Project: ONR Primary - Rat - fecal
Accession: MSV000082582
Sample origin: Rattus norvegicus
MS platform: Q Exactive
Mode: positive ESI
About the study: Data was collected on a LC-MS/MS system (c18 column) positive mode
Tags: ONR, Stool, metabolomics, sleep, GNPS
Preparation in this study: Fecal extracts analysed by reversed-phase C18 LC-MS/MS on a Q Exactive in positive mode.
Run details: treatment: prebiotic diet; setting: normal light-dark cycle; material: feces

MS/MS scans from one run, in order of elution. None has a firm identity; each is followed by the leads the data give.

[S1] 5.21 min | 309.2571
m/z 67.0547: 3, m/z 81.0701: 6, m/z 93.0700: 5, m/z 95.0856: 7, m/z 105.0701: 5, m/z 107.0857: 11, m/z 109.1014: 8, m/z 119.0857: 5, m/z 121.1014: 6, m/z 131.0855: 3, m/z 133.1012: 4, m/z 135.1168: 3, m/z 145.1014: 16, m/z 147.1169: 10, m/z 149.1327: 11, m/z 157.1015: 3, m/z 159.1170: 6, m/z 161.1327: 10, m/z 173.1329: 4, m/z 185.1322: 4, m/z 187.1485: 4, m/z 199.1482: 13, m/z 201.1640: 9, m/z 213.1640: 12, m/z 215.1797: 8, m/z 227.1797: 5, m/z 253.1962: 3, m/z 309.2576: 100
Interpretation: Ion formula probably C23H33+. A better scan would help confirm this. Confidence 0.84.

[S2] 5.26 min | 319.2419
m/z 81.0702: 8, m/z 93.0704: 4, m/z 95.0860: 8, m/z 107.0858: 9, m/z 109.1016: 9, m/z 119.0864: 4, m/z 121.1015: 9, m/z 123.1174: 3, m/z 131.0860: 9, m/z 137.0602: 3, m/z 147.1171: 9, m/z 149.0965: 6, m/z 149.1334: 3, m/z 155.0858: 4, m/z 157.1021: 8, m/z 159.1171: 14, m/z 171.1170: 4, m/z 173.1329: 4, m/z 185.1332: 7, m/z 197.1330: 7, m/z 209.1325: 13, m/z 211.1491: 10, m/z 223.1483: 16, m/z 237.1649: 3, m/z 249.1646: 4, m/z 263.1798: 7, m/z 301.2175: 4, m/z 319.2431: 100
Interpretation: Ion formula probably C24H31+. A better scan would help confirm this. Confidence 0.86.

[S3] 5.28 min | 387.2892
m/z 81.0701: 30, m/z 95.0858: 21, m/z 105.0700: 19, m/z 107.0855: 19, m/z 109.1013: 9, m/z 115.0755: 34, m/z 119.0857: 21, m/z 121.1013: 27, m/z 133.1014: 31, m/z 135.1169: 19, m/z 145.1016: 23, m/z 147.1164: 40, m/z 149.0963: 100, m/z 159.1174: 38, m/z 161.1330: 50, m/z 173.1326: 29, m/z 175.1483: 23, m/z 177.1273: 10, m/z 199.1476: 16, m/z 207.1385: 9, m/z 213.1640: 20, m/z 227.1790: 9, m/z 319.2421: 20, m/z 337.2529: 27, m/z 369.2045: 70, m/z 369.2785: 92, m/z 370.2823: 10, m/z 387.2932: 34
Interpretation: Assigned ions: 369.2785 C25H37O2+, 149.0963 C10H13O+. [M+H-2H2O]+ of C25H42O5; probably COC(=O)CCC(C)C1CCC2C3C(O)C(O)C4CC(O)CCC4(C)C3CCC12C or a near isomer. Class: Steroids and steroid derivatives. Confidence 0.81.
Candidates, with the chance of each: COC(=O)CCC(C)C1CCC2C3C(O)C(O)C4CC(O)CCC4(C)C3CCC12C as [M+H-2H2O]+, p=12%; COC(=O)CCC(C)C1CCC2C3C(O)CC4(O)CC(O)CCC4(C)C3CCC12C as [M+H-2H2O]+, p=8%; COC(=O)CCC(C)C1CCC2C3CC(=O)C4CC(O)CCC4(C)C3CCC12C as [M+H-H2O]+, p=4%; other, p=76%

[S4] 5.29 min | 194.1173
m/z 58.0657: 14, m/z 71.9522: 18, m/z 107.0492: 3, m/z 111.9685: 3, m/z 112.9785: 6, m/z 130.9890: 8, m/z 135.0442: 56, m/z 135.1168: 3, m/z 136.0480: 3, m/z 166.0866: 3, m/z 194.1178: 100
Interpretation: Fragments: 166.0866 C9H12NO2+, 135.1168 C10H15+, 135.0442 C8H7O2+, 107.0492 C7H7O+, 58.0657 C3H8N+. Likely formula C11H16NO2 ([M]+, ion C11H16NO2+). Confidence 0.81.
Candidates for C11H16NO2 [M]+, with the chance of each: (4-carboxyphenyl)methyl-trimethylazanium, C[N+](C)(C)Cc1ccc(C(=O)O)cc1, p=48%; (3-carboxyphenyl)methyl-trimethylazanium, C[N+](C)(C)Cc1cccc(C(=O)O)c1, p=3%; other, p=49%

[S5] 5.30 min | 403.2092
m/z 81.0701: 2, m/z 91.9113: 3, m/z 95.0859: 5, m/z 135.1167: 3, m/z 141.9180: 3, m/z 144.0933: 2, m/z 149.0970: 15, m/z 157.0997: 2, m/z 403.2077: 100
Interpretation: Ion formula probably C21H32NaO6+. Another ion of the same compound would help confirm this. Confidence 0.76.

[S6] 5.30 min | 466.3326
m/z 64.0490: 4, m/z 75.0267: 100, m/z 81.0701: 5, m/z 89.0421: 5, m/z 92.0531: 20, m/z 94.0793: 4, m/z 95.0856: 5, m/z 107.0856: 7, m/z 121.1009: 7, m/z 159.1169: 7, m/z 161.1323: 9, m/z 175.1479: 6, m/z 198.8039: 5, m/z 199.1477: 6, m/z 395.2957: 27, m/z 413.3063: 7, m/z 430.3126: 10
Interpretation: Peaks explained: 161.1323 C12H17+, 159.1169 C12H15+, 92.0531 C3H10NS+, 75.0267 C3H7S+. Tentatively CSCCNC(=O)CCC(C)C1CCC2C3C(O)CC4CC(O)CCC4(C)C3CCC12C or a related isomer (C27H47NO3S, [M+H]+). Class: Steroids and steroid derivatives. Confidence 0.51.
Candidates for C27H47NO3S [M+H]+, with the chance of each: CSCCNC(=O)CCC(C)C1CCC2C3C(O)CC4CC(O)CCC4(C)C3CCC12C, p=19%; CSCCNC(=O)CCC(C)C1CCC2C3CCC4CC(O)CCC4(C)C3CC(O)C12C, p=8%; CSCCNC(=O)CCC(C)C1CCC2C3CC(O)C4CC(O)CCC4(C)C3CCC12C (in silico), p=5%; other, p=68%

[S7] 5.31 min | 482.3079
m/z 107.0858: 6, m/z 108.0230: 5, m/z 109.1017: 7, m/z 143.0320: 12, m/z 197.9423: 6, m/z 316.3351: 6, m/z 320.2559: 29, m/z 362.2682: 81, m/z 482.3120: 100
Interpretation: Ranked ion formulas (unconfirmed): C24H45NNaO7+ (76% of fragment height). Mass differences fit C6H10O5 to 320.2559. Small ions: 109.1017 C8H13+, 107.0858 C8H11+.

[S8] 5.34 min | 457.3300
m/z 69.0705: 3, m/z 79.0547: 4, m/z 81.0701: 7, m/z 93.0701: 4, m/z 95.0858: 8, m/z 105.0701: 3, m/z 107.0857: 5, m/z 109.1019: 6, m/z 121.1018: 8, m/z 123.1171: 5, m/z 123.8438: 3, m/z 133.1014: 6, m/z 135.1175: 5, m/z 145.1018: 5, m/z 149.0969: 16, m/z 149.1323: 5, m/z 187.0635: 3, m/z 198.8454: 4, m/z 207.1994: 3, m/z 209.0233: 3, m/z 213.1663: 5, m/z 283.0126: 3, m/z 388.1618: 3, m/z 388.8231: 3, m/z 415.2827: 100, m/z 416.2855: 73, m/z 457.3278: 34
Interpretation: Fragment formulas: 415.2827 C24H40NaO4+, 149.0969 C10H13O+, 95.0858 C7H11+. Ion formula probably C27H46NaO4+. Confidence 0.58.
Candidates for C27H46O4 [M+Na]+, with the chance of each: CC(C)OC1CC2CC(O)CCC2(C)C2CCC3(C)C(C(C)CCC(=O)O)CCC3C12, p=4%; CC(C)OC(=O)CCC(C)C1CCC2C3C(O)CC4CC(O)CCC4(C)C3CCC12C, p=3%; CC(C)OC(=O)CCC(C)C1CCC2C3CCC4CC(O)CCC4(C)C3CC(O)C12C (in silico), p=3%; other, p=90%

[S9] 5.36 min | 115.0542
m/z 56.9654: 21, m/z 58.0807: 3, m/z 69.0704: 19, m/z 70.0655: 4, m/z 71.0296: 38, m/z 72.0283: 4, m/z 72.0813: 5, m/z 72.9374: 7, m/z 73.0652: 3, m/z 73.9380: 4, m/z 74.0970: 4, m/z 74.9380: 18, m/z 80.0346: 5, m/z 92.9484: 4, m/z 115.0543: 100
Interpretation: Unassigned.

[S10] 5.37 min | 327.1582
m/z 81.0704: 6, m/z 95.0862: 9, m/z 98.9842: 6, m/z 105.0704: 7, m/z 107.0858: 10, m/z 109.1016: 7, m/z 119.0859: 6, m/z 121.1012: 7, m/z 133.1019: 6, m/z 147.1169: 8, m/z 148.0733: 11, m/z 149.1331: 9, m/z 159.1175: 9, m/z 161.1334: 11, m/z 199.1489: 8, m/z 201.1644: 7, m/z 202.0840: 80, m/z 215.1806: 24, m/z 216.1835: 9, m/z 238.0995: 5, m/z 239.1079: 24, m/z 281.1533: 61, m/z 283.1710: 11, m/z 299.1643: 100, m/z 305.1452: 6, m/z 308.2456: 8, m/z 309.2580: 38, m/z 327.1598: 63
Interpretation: Ion formula probably C20H23O4+. Confidence 0.54.

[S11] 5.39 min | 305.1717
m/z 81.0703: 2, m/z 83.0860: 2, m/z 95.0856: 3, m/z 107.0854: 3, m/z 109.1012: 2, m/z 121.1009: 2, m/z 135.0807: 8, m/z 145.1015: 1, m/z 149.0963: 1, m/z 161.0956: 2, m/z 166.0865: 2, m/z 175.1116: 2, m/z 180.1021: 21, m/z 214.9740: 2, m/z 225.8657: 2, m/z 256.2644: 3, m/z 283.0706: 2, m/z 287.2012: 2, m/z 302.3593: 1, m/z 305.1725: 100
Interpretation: Ion formula probably C16H26NaO4+. Another ion of the same compound would help confirm this.

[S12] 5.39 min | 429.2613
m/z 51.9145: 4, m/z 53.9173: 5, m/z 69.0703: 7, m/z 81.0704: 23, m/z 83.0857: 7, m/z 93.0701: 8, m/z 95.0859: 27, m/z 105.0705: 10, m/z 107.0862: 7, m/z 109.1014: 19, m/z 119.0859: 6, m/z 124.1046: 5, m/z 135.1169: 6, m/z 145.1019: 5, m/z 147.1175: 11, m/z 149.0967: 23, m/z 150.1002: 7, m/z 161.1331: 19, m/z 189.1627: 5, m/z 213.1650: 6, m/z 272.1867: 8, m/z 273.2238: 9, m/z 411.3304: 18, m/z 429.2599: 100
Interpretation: Assigned ions: 161.1331 C12H17+, 149.0967 C10H13O+, 147.1175 C11H15+, 109.1014 C8H13+, 95.0859 C7H11+, 81.0704 C6H9+. Ion formula probably C24H38NaO5+. Confidence 0.75.

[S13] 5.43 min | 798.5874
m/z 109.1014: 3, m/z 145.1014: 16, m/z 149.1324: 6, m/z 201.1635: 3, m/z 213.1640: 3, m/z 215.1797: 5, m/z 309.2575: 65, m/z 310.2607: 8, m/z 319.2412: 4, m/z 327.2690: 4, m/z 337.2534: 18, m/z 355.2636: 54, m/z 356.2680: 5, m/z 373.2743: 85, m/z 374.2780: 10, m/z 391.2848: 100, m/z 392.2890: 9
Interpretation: [2M+NH4]+ of C24H38O4; probably 12-Ketolithocholic acid, CC(CCC(=O)O)C1CCC2C3CCC4CC(O)CCC4(C)C3CC(=O)C12C or a near isomer. Class: Steroids and steroid derivatives. Another ion of the same compound would help confirm this. Confidence 0.76.

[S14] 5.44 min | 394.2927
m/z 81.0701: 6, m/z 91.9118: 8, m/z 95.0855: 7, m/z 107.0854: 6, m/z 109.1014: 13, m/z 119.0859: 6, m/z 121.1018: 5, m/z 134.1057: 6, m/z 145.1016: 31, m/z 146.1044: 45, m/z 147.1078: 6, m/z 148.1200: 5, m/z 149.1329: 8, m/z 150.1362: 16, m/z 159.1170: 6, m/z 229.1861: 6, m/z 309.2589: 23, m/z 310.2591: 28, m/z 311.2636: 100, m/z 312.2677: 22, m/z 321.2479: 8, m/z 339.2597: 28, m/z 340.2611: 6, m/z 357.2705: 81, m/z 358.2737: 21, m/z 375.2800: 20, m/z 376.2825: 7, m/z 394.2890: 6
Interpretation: Small ions: 149.1329 C11H17+, 145.1016 C11H13+, 119.0859 C9H11+, 109.1014 C8H13+, 95.0855 C7H11+.

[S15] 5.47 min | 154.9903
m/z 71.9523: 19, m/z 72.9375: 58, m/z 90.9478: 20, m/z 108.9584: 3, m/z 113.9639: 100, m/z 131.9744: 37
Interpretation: Reads as inorganic or metal-containing ion. Confidence 0.80.

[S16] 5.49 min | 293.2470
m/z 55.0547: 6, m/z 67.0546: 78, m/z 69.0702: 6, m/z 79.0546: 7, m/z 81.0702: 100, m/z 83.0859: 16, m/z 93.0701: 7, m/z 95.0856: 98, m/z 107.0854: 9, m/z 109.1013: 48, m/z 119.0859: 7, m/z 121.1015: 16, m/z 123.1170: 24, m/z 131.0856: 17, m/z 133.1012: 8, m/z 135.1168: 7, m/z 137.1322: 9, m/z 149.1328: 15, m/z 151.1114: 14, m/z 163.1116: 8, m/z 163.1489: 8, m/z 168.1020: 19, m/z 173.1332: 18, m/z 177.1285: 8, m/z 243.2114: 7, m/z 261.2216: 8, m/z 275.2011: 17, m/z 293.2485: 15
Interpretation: A weak lead: FA 18:3 methyl ester, C19H32O2, [M+H]+. Confidence 0.58.

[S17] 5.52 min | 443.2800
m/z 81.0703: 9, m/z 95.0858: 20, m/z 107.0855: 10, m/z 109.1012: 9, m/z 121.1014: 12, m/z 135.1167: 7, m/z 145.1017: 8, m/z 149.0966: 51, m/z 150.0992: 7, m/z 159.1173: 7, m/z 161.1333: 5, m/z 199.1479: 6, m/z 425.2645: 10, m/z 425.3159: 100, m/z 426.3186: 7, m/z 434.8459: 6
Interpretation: Small ions: 149.0966 C10H13O+, 121.1014 C9H13+, 107.0855 C8H11+, 95.0858 C7H11+, 81.0703 C6H9+.

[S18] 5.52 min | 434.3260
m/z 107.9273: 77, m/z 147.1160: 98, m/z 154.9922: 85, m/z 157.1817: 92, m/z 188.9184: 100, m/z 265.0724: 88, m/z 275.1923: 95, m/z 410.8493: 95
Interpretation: Ion formula probably C26H44NO4+. A better scan would help confirm this.

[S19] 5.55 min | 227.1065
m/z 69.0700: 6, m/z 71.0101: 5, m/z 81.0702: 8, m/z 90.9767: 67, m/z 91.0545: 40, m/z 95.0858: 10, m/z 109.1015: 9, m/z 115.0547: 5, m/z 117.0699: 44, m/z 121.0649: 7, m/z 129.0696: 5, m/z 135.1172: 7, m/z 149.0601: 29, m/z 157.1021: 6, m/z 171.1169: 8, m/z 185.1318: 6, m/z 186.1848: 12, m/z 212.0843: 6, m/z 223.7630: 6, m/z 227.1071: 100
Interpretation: Assigned ions: 171.1169 C13H15+, 149.0601 C9H9O2+, 117.0699 C9H9+, 95.0858 C7H11+, 91.0545 C7H7+, 81.0702 C6H9+. Composition C15H15O2+; not identified further. Confidence 0.94.
Candidates for C15H14O2 [M+H]+, with the chance of each: Pinosylvin methyl ether, COc1cc(O)cc(C=Cc2ccccc2)c1, p=59%; other, p=41%
